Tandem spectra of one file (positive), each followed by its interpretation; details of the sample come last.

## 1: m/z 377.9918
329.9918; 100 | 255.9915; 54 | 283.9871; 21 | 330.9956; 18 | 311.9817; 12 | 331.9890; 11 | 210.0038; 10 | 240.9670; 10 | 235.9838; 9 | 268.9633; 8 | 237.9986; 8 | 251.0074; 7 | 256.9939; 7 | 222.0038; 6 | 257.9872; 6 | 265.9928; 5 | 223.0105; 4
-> Mass differences fit CH2O2 to 331.9890, CH4S to 329.9918. No formula scored well. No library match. Retention time: 446 s.

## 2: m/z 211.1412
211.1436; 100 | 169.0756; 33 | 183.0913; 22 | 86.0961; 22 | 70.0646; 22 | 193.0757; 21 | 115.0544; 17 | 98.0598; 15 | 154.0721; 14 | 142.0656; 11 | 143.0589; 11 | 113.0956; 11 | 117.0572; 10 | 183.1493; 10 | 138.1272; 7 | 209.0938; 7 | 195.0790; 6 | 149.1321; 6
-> Composition C11H19N2O2+; not identified further. Retention time: 447 s.

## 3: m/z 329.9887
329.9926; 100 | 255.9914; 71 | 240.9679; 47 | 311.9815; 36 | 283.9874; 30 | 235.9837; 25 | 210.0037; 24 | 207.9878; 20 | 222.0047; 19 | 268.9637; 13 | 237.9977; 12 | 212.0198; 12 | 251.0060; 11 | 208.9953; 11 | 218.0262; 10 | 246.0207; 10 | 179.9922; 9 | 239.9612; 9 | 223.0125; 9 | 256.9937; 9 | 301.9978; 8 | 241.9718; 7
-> Ion formula probably C12H12NO4S3+. Confidence 0.69. Retention time: 448 s.
Peak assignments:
179.9922 C8H6NS2+
207.9878 C9H6NOS2+
208.9953 C9H7NOS2+•
210.0037 C9H8NOS2+
212.0198 C9H10NOS2+
218.0262 C11H8NO2S+
235.9837 C10H6NO2S2+ (C2H6O2S lost)
237.9977 C10H8NO2S2+ (C2H4O2S lost)
240.9679 C9H7NOS3+•
246.0207 C12H8NO3S+ (H4OS2 lost)
251.0060 C11H9NO2S2+•
255.9914 C10H10NOS3+ (C2H2O3 lost)
268.9637 C10H7NO2S3+•
301.9978 C11H12NO3S3+ (CO lost)
311.9815 C12H10NO3S3+ (H2O lost)
329.9926 precursor

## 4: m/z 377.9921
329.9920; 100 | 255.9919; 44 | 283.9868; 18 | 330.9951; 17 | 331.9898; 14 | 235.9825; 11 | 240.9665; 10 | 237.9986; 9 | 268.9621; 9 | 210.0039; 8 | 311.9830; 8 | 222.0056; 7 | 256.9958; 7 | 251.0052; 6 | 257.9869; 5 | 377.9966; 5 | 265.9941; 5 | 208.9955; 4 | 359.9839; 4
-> Mass differences fit CH2O2 to 331.9898, CH4S to 329.9920. No formula scored well. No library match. Retention time: 448 s.

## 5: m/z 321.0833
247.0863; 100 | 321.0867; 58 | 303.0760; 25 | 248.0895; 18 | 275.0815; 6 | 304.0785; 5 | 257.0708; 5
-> C18H13N2O4+; most likely C18H12N2O4 as [M+H]+. No structure assigned. Confidence 0.73. Retention time: 448 s.
Peak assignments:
247.0863 C16H11N2O+ (C2H2O3 lost)
257.0708 C17H9N2O+ (CH2O2 + H2O lost)
275.0815 C17H11N2O2+ (CH2O2 lost)
303.0760 C18H11N2O3+ (H2O lost)
321.0867 precursor

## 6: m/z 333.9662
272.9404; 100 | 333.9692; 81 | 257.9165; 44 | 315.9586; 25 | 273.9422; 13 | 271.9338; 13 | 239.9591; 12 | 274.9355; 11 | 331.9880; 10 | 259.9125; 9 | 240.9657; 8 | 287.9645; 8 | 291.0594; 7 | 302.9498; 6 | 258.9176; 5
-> Likely inorganic or metal-containing ion. Confidence 0.80. Retention time: 449 s.

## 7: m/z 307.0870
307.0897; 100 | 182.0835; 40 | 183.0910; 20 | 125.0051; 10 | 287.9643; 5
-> Ion formula probably C18H15N2OS+. Confidence 0.66. Retention time: 449 s.
Peak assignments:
125.0051 C6H5OS+
182.0835 C12H10N2+•
183.0910 C12H11N2+
307.0897 precursor

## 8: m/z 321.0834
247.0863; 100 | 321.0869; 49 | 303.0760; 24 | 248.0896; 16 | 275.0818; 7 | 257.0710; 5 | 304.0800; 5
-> C18H13N2O4+; most likely C18H12N2O4 as [M+H]+. No structure assigned. Confidence 0.73. Retention time: 450 s.
Peak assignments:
247.0863 C16H11N2O+ (C2H2O3 lost)
257.0710 C17H9N2O+ (CH2O2 + H2O lost)
275.0818 C17H11N2O2+ (CH2O2 lost)
303.0760 C18H11N2O3+ (H2O lost)
321.0869 precursor

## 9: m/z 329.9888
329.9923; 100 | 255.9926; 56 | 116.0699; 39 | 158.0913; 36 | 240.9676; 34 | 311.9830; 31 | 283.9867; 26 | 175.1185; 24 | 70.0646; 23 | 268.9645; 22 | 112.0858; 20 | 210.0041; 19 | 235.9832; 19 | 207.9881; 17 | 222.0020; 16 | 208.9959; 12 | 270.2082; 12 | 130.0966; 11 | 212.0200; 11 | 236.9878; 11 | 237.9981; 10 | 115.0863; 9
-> By mass alone: 116.0699 C5H10NO2+, 115.0863 C5H11N2O+, 70.0646 C4H8N+. No formula scored well. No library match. Retention time: 451 s.

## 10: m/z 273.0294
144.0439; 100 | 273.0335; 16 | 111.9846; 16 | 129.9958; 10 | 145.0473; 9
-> Likely Indolokine A5, O=C(O)c1csc(C(=O)c2c[nH]c3ccccc23)n1 (C13H8N2O3S, [M+H]+). Class: Indoles and derivatives. Confidence 0.74. Retention time: 451 s.
Peak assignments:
111.9846 C4H2NOS+
129.9958 C4H4NO2S+ (*c1nc(C(=O)O)cs1)
144.0439 C9H6NO+ (*C(=O)c1c[nH]c2ccccc12)
273.0335 precursor
Structure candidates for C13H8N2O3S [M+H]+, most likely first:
Indolokine A5, O=C(O)c1csc(C(=O)c2c[nH]c3ccccc23)n1: 0.74
1H-indole-3-carbonyl 1,3-thiazole-4-carboxylate, O=C(OC(=O)c1c[nH]c2ccccc12)c1cscn1: 0.03
not listed: 0.23

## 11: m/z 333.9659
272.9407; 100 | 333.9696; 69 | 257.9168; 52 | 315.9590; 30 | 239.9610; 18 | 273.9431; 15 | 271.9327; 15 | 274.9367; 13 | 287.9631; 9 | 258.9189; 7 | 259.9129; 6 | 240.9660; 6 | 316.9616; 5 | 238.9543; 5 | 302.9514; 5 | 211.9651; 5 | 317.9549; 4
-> Likely inorganic or metal-containing ion. Confidence 0.80. Retention time: 452 s.

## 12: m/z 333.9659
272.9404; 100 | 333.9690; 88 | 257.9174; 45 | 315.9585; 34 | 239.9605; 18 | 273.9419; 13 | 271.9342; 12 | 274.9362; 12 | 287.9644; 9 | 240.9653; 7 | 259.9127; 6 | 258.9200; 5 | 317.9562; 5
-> Likely inorganic or metal-containing ion. Confidence 0.80. Retention time: 453 s.

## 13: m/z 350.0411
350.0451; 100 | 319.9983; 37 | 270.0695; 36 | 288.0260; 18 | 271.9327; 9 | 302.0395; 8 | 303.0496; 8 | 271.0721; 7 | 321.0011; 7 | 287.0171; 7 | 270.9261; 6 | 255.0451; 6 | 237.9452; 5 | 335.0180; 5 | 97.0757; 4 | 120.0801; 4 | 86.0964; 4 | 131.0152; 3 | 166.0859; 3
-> Mass differences fit CH4S to 302.0395. By mass alone: 120.0801 C8H10N+, 97.0757 C5H9N2+, 86.0964 C5H12N+. No formula scored well. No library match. Retention time: 454 s.

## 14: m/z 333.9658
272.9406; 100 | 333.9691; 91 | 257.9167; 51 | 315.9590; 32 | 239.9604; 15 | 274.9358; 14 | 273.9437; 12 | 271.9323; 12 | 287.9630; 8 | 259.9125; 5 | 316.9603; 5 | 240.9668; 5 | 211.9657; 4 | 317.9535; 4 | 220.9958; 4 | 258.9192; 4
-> Likely inorganic or metal-containing ion. Confidence 0.80. Retention time: 455 s.

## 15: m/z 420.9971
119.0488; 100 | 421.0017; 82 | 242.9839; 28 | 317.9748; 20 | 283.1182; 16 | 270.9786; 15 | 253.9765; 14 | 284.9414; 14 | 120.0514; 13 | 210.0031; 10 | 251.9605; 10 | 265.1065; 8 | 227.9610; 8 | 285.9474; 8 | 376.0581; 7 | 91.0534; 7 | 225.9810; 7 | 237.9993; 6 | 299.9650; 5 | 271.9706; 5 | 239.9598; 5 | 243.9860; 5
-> Likely inorganic or metal-containing ion. A better scan would help confirm this. Confidence 0.68. Retention time: 455 s.

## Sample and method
Source: Burkholderia
Acquired on: impact
Preparation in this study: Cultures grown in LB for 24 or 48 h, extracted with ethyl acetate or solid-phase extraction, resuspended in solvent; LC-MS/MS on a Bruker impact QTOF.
Sample metadata: time: 48 h; extract: ethyl acetate; strain: Burkholderia cenocepacia J2315; genotype: wild type; medium: LB
Project: Burkholderia trimethoprim LB
